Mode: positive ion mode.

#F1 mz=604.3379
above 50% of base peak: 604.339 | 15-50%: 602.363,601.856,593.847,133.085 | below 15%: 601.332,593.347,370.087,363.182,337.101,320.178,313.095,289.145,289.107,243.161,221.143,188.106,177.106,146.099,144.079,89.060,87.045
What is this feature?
Small ions: 89.060 C4H9O2+, 87.045 C4H7O2+. Commonly read as 89.060 (polyethylene glycol unit), though other structures fit. No confident formula. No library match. RT 3.5 min.

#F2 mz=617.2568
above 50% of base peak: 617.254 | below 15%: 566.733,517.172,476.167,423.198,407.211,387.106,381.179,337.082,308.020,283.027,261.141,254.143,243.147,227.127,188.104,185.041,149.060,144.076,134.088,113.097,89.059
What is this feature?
Ion formula probably C30H42NaO12+. This scan alone may not settle the call. RT 3.5 min.

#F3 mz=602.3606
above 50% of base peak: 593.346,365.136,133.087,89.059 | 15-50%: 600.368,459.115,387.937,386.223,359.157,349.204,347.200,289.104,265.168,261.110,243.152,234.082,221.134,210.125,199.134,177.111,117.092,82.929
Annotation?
Small ions: 133.087 C6H13O3+, 89.059 C4H9O2+. Commonly read as 133.087 (polyethylene glycol unit), 89.059 (polyethylene glycol unit), though other structures fit. No confident formula. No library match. RT 3.5 min.

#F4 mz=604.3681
above 50% of base peak: 177.112 [C8H17O4+],133.087 [C6H13O3+],89.060 [C4H9O2+] | 15-50%: 365.137,337.104,243.152,221.139 [C10H21O5+],199.130,155.099 | below 15%: 593.355,309.189 [C14H29O7+],291.160 [C17H23O4+],265.172,244.152,239.148 [C10H23O6+],222.138,175.108,124.080,102.068,90.063,87.045,80.055
What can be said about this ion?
Ion formula C30H54NO11+; adduct and structure open. This scan alone may not settle the call. Confidence 0.96. RT 3.5 min.

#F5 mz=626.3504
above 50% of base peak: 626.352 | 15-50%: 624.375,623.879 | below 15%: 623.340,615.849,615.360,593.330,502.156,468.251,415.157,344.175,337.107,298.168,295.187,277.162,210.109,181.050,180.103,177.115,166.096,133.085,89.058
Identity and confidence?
Ion formula C30H53NNaO11+; adduct and structure open. This ion alone may not settle the call. RT 3.5 min.

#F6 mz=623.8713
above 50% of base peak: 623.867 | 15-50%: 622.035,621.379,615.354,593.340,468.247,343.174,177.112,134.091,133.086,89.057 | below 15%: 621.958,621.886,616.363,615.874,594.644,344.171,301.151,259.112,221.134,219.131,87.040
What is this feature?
Small ions: 133.086 C6H13O3+. Commonly read as 133.086 (polyethylene glycol unit), though other structures fit. No confident formula. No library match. RT 3.5 min.

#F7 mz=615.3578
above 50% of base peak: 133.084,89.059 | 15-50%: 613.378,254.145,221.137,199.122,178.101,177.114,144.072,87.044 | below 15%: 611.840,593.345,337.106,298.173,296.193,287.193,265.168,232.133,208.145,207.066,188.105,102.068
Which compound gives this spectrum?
Small ions: 89.059 C4H9O2+, 87.044 C4H7O2+. Commonly read as 89.059 (polyethylene glycol unit), though other structures fit. No confident formula. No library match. RT 3.5 min.

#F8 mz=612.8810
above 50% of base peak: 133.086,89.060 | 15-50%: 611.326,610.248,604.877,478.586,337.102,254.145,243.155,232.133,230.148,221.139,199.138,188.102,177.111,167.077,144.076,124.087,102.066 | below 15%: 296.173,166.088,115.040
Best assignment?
Small ions: 144.076 C5H10N3O2+, 124.087 C6H10N3+, 89.060 C4H9O2+. Commonly read as 89.060 (polyethylene glycol unit), though other structures fit. No confident formula. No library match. RT 3.5 min.

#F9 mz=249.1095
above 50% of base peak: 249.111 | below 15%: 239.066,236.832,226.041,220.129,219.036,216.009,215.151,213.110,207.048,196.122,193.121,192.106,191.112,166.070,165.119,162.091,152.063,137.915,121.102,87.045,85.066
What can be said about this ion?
Ion formula probably C12H18NaO4+. This scan alone may not settle the call. RT 3.5 min.

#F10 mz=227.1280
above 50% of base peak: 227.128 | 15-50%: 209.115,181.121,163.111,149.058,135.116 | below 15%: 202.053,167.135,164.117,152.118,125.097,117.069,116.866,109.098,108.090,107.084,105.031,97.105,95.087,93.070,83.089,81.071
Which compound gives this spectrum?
Ion formula probably C12H19O4+. RT 3.5 min.

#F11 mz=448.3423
above 50% of base peak: 430.332 [C27H44NO3+ (H2O lost)] | 15-50%: 431.336 | below 15%: 161.135,128.070 [C6H10NO2+]
Identity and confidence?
Ion formula probably C27H46NO4+. Class: Steroids and steroid derivatives. This scan alone may not settle the call. Confidence 0.89. RT 3.5 min.

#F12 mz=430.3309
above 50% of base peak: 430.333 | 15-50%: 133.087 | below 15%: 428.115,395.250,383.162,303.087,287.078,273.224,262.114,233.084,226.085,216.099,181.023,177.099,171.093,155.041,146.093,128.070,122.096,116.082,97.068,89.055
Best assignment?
Ion formula probably C27H44NO3+. This scan alone may not settle the call. RT 3.5 min.

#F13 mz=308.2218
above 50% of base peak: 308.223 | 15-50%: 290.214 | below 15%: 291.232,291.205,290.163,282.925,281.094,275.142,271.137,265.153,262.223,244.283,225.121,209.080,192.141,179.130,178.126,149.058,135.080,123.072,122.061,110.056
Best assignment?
Ion formula C18H30NO3+; adduct and structure open. RT 3.6 min.

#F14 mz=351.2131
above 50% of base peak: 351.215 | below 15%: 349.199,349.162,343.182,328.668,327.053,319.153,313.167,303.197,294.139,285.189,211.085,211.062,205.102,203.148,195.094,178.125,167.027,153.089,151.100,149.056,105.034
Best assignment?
Ion formula probably C18H32NaO5+. This scan alone may not settle the call. RT 3.6 min.

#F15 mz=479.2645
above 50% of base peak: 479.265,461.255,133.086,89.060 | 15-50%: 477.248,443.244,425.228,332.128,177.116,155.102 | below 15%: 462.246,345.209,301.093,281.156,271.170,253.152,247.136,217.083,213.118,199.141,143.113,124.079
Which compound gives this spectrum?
Ion formula probably C26H39O8+. RT 3.6 min.

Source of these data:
Species: Homo sapiens
Mass spectrometer: maXis
Sample metadata: material: feces
Study: Danone fermentation study
